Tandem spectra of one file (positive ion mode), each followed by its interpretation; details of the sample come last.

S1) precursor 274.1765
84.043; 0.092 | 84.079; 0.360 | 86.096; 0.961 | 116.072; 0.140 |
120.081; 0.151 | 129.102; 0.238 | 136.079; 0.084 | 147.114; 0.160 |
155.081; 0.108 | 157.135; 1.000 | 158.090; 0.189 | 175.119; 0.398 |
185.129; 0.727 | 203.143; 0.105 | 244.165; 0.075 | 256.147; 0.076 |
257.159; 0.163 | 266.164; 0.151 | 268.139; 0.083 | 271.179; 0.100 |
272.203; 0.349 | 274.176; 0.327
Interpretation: Likely formula C12H23N3O4 ([M+H]+, ion C12H24N3O4+). Elutes at 101 s.

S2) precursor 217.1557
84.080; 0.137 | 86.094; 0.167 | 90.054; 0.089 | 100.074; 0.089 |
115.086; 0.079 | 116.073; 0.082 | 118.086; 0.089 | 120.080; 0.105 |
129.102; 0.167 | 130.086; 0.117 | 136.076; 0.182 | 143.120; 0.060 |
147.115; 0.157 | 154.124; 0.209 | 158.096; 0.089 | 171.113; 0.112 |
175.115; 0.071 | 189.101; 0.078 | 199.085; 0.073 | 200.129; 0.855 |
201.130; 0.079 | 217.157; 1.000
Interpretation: Losses from the precursor: NH3 to 200.129, C2H6O to 171.113. Candidate ion formulas, none certain: C10H21N2O3+ (57% of fragment height). The first would be C10H20N2O3 as [M+H]+. Under C10H21N2O3+: fragments: 200.129 C10H18NO3+, 171.113 C8H15N2O2+, 154.124 C9H16NO+, 136.076 C8H10NO+, 130.086 C6H12NO2+, 129.102 C6H13N2O+, 118.086 C5H12NO2+, 115.086 C5H11N2O+, 90.054 C3H8NO2+, 84.080 C5H10N+. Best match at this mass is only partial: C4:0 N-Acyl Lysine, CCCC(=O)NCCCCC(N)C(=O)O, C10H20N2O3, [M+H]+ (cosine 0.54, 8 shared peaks). Elutes at 101 s.

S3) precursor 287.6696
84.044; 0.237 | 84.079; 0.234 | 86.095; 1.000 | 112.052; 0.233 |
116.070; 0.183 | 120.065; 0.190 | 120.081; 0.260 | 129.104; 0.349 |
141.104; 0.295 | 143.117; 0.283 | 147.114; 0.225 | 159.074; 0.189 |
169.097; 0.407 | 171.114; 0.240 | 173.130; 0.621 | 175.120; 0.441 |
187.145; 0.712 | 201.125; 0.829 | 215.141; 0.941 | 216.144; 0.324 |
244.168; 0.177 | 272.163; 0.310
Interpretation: Fragments with one fitting formula: 84.044 C4H6NO+. Often a marker: 84.044 (glutamate or glutamine fragment); isomers are possible. Elutes at 101 s.

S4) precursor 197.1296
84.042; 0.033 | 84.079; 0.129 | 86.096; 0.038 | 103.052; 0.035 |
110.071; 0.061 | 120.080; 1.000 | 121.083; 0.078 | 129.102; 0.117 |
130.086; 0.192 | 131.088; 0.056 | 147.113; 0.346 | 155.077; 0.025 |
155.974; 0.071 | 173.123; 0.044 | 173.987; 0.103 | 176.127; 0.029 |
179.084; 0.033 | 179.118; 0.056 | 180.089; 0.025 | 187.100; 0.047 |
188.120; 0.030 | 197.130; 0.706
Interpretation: Likely formula C10H16N2O2 ([M+H]+, ion C10H17N2O2+). This scan alone may not settle the call. (p = 0.88). Elutes at 104 s.
Peaks: 197.130 C10H17N2O2+ (precursor); 179.118 C10H15N2O+ (loss of H2O); 147.113 C6H15N2O2+ (loss of C4H2); 130.086 C6H12NO2+ (loss of C4H5N); 129.102 C6H13N2O+ (loss of C4H4O); 120.080 C8H10N+ (loss of C2H7NO2)

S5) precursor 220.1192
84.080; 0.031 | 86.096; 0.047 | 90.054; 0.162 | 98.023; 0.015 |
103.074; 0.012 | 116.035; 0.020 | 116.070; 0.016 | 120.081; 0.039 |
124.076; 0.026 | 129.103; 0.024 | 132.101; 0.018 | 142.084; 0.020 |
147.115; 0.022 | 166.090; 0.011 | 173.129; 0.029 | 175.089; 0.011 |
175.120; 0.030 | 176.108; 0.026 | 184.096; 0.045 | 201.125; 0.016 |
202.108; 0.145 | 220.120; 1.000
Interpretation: Composition C9H18NO5+; not identified further. (p = 1.00). Elutes at 104 s.
Peaks: 220.120 C9H18NO5+ (precursor); 202.108 C9H16NO4+ (loss of H2O); 184.096 C9H14NO3+ (loss of 2 H2O); 124.076 C7H10NO+ (loss of C2H8O4); 120.081 C8H10N+ (loss of CH8O5); 116.070 C5H10NO2+ (loss of C4H8O3); 116.035 C4H6NO3+ (loss of C5H12O2); 98.023 C4H4NO2+ (loss of C5H14O3); 86.096 C5H12N+ (loss of C4H6O5)

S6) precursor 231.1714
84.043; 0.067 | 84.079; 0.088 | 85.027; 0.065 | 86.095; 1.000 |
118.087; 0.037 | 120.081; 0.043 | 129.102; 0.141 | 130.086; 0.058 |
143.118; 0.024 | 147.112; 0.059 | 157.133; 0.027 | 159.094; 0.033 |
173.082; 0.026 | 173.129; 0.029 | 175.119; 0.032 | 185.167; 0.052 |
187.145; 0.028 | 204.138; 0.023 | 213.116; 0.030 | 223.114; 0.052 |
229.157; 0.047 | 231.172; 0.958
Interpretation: Composition C11H23N2O3+; not identified further. This scan alone may not settle the call. Elutes at 105 s.

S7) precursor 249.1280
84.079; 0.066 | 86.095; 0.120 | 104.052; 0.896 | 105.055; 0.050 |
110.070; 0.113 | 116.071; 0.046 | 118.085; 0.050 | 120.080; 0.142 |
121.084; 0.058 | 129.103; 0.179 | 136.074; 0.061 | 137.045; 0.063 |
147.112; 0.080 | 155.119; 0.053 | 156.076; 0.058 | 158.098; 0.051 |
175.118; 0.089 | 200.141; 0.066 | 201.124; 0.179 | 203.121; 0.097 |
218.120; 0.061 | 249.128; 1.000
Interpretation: Composition C10H21N2O3S+; not identified further. This scan alone may not settle the call. Elutes at 106 s.

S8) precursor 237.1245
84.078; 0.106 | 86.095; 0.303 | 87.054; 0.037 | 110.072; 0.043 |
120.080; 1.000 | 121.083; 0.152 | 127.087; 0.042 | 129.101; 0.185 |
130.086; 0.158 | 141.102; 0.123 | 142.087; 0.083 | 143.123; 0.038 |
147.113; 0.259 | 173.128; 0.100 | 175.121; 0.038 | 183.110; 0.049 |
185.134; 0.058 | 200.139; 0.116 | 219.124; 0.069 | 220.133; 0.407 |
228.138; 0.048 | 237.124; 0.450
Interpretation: Composition C12H17N2O3+; not identified further. This scan alone may not settle the call. Elutes at 106 s.

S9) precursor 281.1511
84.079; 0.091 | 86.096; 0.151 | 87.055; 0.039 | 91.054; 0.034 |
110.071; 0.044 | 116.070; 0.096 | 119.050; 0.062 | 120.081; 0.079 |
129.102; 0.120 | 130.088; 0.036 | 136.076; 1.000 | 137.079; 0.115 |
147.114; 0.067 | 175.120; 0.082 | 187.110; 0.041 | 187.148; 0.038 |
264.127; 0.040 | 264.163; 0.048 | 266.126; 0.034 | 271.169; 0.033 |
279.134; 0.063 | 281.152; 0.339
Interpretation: [M+H]+ of C14H20N2O4; probably Tyrosyl-Valine, CC(C)C(NC(=O)C(N)Cc1ccc(O)cc1)C(=O)O or a near isomer. Class: Carboxylic acids and derivatives. (p = 0.82). Elutes at 107 s.
Peaks: 281.152 C14H21N2O4+ (precursor); 147.114 C6H15N2O2+ (loss of C8H6O2); 136.076 C8H10NO+ (loss of C6H11NO3); 129.102 C6H13N2O+ (loss of C8H8O3); 120.081 C8H10N+ (loss of C6H11NO4); 116.070 C5H10NO2+ (loss of C9H11NO2); 86.096 C5H12N+ (loss of C9H9NO4)
Ranked candidates for C14H20N2O4 [M+H]+: Tyrosyl-Valine, CC(C)C(NC(=O)C(N)Cc1ccc(O)cc1)C(=O)O, p=82%; not listed, p=18%

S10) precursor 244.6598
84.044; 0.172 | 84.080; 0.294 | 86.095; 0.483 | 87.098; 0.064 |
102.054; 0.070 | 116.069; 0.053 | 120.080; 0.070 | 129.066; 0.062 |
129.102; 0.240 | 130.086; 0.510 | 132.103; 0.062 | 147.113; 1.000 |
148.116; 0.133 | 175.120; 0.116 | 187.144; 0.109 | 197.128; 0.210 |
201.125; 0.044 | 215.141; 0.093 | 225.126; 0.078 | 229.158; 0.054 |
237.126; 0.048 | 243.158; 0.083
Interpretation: Unassigned. Elutes at 107 s.

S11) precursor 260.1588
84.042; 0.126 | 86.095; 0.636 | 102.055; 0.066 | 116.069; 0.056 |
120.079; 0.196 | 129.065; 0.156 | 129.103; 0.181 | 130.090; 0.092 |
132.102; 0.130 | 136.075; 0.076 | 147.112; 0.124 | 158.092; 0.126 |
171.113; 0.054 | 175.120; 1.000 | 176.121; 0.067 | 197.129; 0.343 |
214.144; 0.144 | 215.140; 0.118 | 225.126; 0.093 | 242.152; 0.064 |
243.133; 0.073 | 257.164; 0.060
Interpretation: Fragments with one fitting formula: 158.092 C6H12N3O2+, 147.112 C6H15N2O2+, 129.065 C5H9N2O2+, 102.055 C4H8NO2+. Elutes at 107 s.

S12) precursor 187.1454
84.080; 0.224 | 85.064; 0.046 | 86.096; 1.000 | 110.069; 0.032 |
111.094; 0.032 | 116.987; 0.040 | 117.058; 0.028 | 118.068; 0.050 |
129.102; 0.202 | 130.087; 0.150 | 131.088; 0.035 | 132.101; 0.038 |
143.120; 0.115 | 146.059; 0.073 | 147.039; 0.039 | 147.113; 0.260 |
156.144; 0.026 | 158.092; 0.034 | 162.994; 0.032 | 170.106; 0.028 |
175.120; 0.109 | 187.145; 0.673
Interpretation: Likely formula C9H18N2O2 ([M+H]+, ion C9H19N2O2+). This scan alone may not settle the call. (p = 0.76). Elutes at 108 s.
Peaks: 187.145 C9H19N2O2+ (precursor); 147.113 C6H15N2O2+ (loss of C3H4); 130.087 C6H12NO2+ (loss of C3H7N); 129.102 C6H13N2O+ (loss of C3H6O); 86.096 C5H12N+ (loss of C4H7NO2); 85.064 C5H9O+ (loss of C4H10N2O)

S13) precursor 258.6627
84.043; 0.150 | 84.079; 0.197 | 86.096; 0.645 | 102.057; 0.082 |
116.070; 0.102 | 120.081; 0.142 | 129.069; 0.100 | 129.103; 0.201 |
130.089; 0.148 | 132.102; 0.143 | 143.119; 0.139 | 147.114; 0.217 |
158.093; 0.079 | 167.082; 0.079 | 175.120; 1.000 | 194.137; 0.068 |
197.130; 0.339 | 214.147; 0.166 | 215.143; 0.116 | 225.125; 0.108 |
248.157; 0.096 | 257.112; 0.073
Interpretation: No confident match or formula. Elutes at 108 s.

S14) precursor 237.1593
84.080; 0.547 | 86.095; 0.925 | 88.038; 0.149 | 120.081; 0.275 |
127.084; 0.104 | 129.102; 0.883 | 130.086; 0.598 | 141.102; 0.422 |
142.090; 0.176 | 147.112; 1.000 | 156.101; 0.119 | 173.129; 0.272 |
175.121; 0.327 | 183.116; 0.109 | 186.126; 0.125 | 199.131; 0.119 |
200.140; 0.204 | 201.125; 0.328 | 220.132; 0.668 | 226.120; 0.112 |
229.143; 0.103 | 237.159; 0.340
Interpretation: Tentative composition C13H21N2O2+. This scan alone may not settle the call. (p = 0.72). Elutes at 108 s.
Peaks: 237.159 C13H21N2O2+ (precursor); 220.132 C13H18NO2+ (loss of NH3); 173.129 C8H17N2O2+ (loss of C5H4); 156.101 C8H14NO2+ (loss of C5H7N); 147.112 C6H15N2O2+ (loss of C7H6); 141.102 C7H13N2O+ (loss of C6H8O); 130.086 C6H12NO2+ (loss of C7H9N); 129.102 C6H13N2O+ (loss of C7H8O); 120.081 C8H10N+ (loss of C5H11NO2); 84.080 C5H10N+ (loss of C8H11NO2)

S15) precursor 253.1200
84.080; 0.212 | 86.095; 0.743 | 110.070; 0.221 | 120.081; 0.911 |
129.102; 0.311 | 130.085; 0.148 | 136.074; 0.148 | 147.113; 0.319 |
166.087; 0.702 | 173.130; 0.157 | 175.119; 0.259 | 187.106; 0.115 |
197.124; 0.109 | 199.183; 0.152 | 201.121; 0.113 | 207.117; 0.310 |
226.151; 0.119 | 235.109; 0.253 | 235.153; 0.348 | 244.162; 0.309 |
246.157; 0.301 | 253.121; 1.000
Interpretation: Composition C12H17N2O4+; not identified further. This scan alone may not settle the call. Elutes at 109 s.

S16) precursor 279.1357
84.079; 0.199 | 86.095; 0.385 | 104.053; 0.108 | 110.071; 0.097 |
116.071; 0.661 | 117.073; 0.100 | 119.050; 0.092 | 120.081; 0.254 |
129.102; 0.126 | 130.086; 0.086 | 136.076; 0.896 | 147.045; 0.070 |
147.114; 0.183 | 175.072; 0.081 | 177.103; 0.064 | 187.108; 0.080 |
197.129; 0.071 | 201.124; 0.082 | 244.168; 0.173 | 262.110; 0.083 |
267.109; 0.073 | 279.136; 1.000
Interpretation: Tentatively tyrosyl-proline, NC(Cc1ccc(O)cc1)C(=O)N1CCCC1C(=O)O or a related isomer (C14H18N2O4, [M+H]+). Class: Carboxylic acids and derivatives. (p = 0.65). Elutes at 110 s.
Peaks: 279.136 C14H19N2O4+ (precursor); 197.129 C10H17N2O2+ (loss of C4H2O2); 187.108 C8H15N2O3+ (loss of C6H4O); 177.103 C10H13N2O+ (loss of C4H6O3); 175.072 C6H11N2O4+ (loss of C8H8); 147.114 C6H15N2O2+ (loss of C8H4O2); 147.045 C9H7O2+ (loss of C5H12N2O2); 136.076 C8H10NO+ (loss of C6H9NO3); 130.086 C6H12NO2+ (loss of C8H7NO2); 129.102 C6H13N2O+ (loss of C8H6O3); 120.081 C8H10N+ (loss of C6H9NO4); 119.050 C8H7O+ (loss of C6H12N2O3); 116.071 C5H10NO2+ (loss of C9H9NO2)
Ranked candidates for C14H18N2O4 [M+H]+: tyrosyl-proline, NC(Cc1ccc(O)cc1)C(=O)N1CCCC1C(=O)O, p=65%; not listed, p=35%

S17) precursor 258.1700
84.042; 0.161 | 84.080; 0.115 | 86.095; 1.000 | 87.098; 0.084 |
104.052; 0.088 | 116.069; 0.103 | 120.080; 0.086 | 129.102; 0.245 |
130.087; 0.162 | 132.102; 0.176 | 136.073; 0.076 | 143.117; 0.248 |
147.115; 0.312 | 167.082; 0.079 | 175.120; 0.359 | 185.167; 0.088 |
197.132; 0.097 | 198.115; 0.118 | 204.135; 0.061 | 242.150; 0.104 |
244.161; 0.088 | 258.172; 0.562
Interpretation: Tentative composition C13H24NO4+. This spectrum alone may not be enough to confirm it. Elutes at 111 s.

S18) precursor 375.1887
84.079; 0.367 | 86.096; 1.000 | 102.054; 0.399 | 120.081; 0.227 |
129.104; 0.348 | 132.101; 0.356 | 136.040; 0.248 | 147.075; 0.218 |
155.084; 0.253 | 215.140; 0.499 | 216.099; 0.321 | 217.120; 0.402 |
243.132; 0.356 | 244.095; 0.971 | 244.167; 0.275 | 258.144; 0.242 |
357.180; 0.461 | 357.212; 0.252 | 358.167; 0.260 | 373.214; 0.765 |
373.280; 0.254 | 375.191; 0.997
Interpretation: Fragments with one fitting formula: 120.081 C8H10N+, 86.096 C5H12N+. Often a marker: 120.081 (phenylalanine immonium), 86.096 (leucine or isoleucine immonium); isomers are possible. Elutes at 112 s.

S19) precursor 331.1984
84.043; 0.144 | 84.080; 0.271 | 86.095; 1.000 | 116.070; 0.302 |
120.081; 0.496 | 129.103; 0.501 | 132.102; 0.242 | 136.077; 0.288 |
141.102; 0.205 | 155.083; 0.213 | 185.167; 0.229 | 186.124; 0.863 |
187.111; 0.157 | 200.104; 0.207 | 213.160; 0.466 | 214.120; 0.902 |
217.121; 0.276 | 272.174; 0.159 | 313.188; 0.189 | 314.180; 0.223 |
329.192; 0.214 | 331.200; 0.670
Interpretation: Likely formula C14H26N4O5 ([M+H]+, ion C14H27N4O5+). (p = 0.96). Elutes at 113 s.
Peaks: 331.200 C14H27N4O5+ (precursor); 313.188 C14H25N4O4+ (loss of H2O); 217.121 C12H15N3O+•; 213.160 C11H21N2O2+ (loss of C3H6N2O3); 200.104 C8H14N3O3+ (loss of C6H13NO2); 186.124 C8H16N3O2+ (loss of C6H11NO3); 141.102 C7H13N2O+ (loss of C7H14N2O4); 136.077 C8H10NO+ (loss of C6H17N3O4); 132.102 C6H14NO2+ (loss of C8H13N3O3); 129.103 C6H13N2O+; 120.081 C8H10N+; 84.080 C5H10N+

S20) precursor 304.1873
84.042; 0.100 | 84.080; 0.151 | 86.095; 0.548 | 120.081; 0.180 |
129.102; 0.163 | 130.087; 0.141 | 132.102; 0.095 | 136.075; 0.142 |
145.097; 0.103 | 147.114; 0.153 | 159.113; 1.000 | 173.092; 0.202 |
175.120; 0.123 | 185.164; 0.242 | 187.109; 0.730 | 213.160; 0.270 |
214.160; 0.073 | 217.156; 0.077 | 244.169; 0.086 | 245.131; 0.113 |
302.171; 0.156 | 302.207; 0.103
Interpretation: Likely formula C13H25N3O5 ([M+H]+, ion C13H26N3O5+). (p = 0.80). Elutes at 113 s.
Peaks: 213.160 C11H21N2O2+ (loss of C2H5NO3); 187.109 C8H15N2O3+ (loss of C5H11NO2); 185.164 C10H21N2O+ (loss of C3H5NO4); 173.092 C7H13N2O3+ (loss of C6H13NO2); 159.113 C7H15N2O2+ (loss of C6H11NO3); 147.114 C6H15N2O2+ (loss of C7H11NO3); 145.097 C6H13N2O2+ (loss of C7H13NO3); 136.075 C8H10NO+ (loss of C5H16N2O4); 132.102 C6H14NO2+ (loss of C7H12N2O3); 129.102 C6H13N2O+ (loss of C7H13NO4); 120.081 C8H10N+ (loss of C5H16N2O5)

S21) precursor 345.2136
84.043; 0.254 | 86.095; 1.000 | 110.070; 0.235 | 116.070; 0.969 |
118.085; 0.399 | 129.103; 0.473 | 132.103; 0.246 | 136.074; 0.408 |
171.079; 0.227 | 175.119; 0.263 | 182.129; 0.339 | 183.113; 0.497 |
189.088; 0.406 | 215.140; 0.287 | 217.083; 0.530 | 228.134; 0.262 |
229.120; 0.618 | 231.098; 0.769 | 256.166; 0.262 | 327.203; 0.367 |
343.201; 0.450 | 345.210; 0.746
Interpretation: Losses from the precursor: H2O to 327.203. Fragments with one fitting formula: 132.103 C6H14NO2+, 118.085 C5H12NO2+. Elutes at 113 s.

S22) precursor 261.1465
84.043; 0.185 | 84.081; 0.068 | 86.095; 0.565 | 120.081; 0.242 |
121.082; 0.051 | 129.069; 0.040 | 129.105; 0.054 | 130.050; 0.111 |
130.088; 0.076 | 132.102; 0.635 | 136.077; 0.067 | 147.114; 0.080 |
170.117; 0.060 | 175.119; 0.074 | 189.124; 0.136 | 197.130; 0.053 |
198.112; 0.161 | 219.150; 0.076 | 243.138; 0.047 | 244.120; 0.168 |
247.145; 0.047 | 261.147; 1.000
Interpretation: Tentatively gamma-Glutamylleucine, CC(C)CC(NC(=O)CCC(N)C(=O)O)C(=O)O or a related isomer (C11H20N2O5, [M+H]+). Class: Carboxylic acids and derivatives. (p = 0.52). Elutes at 114 s.
Peaks: 261.147 C11H21N2O5+ (precursor); 244.120 C11H18NO5+ (loss of NH3); 198.112 C10H16NO3+ (loss of CH5NO2); 197.130 C10H17N2O2+ (loss of CH2O2 + H2O); 189.124 C8H17N2O3+ (loss of C3H4O2); 170.117 C9H16NO2+ (loss of C2H5NO3); 136.077 C8H10NO+ (loss of C3H11NO4); 132.102 C6H14NO2+ (loss of C5H7NO3); 130.050 C5H8NO3+ (loss of C6H13NO2); 120.081 C8H10N+ (loss of C3H11NO5); 84.081 C5H10N+ (loss of C6H11NO5); 84.043 C4H6NO+ (loss of C7H15NO4)
Ranked candidates for C11H20N2O5 [M+H]+: gamma-Glutamylleucine, CC(C)CC(NC(=O)CCC(N)C(=O)O)C(=O)O, p=52%; gamma-Glu-Ile, CCC(C)C(NC(=O)CCC(N)C(=O)O)C(=O)O, p=14%; not listed, p=34%

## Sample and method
Sample origin: Mus musculus
Acquired on: maXis
Sample metadata: treatment: high-fat diet; extract: ethanol-water (9:1); genotype: Iga knockout; strain: C57Bl/6; time: 11 months; material: feces; antibiotics: none; health: obese no IgA; method: reverse phase C18, ESI positive, maXis Impact HD
Data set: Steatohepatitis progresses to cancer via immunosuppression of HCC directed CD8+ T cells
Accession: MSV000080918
